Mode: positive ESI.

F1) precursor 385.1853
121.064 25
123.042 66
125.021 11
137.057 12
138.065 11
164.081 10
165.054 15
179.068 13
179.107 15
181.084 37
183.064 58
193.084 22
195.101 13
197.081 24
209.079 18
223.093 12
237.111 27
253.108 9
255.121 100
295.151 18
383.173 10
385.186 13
Fragment formulas: 237.111 C11H18NaO4+, 197.081 C10H13O4+, 181.084 C8H14NaO3+. Tentative composition C17H30NaO8+. RT 723 s.

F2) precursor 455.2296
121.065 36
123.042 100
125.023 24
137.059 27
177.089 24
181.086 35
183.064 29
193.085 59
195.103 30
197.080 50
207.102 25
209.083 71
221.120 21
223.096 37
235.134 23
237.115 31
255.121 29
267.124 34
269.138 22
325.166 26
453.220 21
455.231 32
Reads as calcium adduct ion (CaC17H39N2O9+). RT 714 s.

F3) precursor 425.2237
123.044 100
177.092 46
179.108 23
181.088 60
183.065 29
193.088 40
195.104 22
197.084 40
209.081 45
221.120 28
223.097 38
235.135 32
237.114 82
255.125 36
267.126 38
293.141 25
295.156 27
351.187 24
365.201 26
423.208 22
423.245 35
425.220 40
Neutral losses: C2H4O2 to 365.201. No confident formula. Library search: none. RT 656 s.

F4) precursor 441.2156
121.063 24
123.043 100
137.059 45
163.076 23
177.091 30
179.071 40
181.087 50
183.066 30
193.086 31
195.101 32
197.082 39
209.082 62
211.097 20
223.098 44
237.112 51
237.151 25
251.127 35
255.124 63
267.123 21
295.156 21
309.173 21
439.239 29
Neutral losses: C5H8O4 to 309.173, C6H10O4 to 295.156. No confident formula. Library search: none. RT 700 s.

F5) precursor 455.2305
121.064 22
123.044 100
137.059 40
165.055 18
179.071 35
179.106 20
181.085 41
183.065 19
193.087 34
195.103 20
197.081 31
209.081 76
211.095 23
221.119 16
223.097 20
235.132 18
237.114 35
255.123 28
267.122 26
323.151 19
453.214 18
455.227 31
Candidate ion formulas, none certain: C23H35O9+ (score 0.17, explains 100%). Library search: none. RT 707 s.

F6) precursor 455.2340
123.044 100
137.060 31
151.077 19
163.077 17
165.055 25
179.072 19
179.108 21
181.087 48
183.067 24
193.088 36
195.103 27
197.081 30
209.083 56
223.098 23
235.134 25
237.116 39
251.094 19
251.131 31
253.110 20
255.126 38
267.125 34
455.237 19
Candidate ion formulas, none certain: C20H41O7P2+ (score 0.21, explains 100%). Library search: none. RT 666 s.

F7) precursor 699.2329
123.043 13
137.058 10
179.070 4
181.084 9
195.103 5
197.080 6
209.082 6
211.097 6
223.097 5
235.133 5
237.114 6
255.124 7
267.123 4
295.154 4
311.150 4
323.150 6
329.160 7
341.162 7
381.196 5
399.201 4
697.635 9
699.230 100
Candidate ion formulas, none certain: C28H43O20+ (score 0.46, explains 90%). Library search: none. RT 699 s.

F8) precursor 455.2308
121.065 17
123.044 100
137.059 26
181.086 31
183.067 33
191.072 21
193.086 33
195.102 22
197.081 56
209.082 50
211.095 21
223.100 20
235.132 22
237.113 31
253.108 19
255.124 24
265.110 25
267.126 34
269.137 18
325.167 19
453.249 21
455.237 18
Reads as calcium adduct ion (CaC17H39N2O9+). RT 698 s.

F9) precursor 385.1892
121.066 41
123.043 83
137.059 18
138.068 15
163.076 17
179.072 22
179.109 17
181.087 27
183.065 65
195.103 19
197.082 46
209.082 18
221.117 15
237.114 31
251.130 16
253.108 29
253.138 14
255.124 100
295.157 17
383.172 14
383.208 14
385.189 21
No confident formula. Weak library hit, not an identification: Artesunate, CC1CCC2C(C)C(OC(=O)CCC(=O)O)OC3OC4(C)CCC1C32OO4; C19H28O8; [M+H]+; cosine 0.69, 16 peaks. RT 693 s.

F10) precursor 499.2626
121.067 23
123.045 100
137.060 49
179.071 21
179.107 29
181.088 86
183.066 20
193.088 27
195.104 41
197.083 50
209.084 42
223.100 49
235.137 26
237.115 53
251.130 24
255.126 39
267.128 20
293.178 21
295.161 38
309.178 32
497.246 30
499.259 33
Candidate ion formulas, none certain: C28H39N2O4S+ (score 0.09, explains 100%). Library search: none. RT 641 s.

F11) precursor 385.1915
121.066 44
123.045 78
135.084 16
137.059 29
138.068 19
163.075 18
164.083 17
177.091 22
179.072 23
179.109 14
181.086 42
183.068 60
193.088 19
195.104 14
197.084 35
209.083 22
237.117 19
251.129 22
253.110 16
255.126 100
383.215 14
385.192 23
No confident formula. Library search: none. RT 658 s.

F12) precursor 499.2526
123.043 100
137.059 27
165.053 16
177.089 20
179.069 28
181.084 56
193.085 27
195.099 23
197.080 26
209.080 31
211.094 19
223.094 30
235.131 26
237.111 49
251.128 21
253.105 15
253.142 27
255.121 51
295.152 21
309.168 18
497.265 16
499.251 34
Tentative composition C23H40NaO10+. A better scan would help confirm this. RT 611 s.

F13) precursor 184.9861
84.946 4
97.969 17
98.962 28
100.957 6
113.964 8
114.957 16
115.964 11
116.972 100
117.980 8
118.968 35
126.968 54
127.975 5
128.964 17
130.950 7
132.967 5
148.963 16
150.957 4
Reads as inorganic or metal-containing ion. RT 737 s.

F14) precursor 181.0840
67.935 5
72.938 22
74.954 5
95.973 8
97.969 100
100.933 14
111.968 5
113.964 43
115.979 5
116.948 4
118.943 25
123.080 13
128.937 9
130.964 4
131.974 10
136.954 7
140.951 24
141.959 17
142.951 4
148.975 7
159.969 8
Reads as inorganic or metal-containing ion. RT 746 s.

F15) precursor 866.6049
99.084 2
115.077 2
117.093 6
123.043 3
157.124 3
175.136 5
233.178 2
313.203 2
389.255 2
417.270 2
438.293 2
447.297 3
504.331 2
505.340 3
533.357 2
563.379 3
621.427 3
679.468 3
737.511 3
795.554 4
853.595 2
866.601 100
Fragments with one fitting formula: 117.093 C6H13O2+, 115.077 C6H11O2+. No confident formula. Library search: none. RT 589 s.

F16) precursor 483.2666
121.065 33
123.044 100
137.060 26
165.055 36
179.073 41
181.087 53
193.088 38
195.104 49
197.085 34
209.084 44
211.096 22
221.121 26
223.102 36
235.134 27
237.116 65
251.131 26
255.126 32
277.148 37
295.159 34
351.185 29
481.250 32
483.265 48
Candidate ion formulas, none certain: C28H39N2O3S+ (score 0.10, explains 100%). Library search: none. RT 647 s.

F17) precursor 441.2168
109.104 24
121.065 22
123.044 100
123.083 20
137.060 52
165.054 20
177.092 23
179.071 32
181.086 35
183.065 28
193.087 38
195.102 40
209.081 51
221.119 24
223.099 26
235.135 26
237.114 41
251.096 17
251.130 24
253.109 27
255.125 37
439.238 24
No confident formula. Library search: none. RT 605 s.

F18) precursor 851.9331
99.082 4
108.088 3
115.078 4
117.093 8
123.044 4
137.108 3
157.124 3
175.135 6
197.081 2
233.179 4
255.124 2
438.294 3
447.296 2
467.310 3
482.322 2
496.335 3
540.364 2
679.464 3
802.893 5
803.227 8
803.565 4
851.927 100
Fragments with one fitting formula: 137.108 C8H13N2+, 99.082 C6H11O+. No confident formula. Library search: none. RT 593 s.

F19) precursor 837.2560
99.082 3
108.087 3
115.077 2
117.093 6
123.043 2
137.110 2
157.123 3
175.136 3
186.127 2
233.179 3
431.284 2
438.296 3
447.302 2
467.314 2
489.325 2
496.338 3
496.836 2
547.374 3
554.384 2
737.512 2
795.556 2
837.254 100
Fragments with one fitting formula: 99.082 C6H11O+. No confident formula. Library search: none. RT 607 s.

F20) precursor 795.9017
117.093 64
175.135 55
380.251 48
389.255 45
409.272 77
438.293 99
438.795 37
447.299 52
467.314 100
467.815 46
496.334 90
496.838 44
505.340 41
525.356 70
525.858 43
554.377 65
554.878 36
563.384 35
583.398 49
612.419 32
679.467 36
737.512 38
No confident formula. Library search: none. RT 589 s.

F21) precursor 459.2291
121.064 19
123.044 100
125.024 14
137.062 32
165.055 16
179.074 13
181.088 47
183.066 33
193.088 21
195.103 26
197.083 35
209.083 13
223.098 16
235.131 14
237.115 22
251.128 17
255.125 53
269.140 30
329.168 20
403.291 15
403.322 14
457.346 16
Candidate ion formulas, none certain: C28H31N2O4+ (score 0.08, explains 83%). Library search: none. RT 675 s.

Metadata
Organism: Mus musculus
Mass spectrometer: maXis
Preparation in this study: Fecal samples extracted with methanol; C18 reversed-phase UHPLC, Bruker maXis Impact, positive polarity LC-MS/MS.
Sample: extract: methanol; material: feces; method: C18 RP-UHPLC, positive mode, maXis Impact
Data set: SEED Mouse Fecal
Tags: mouse, fecal, SEED
MassIVE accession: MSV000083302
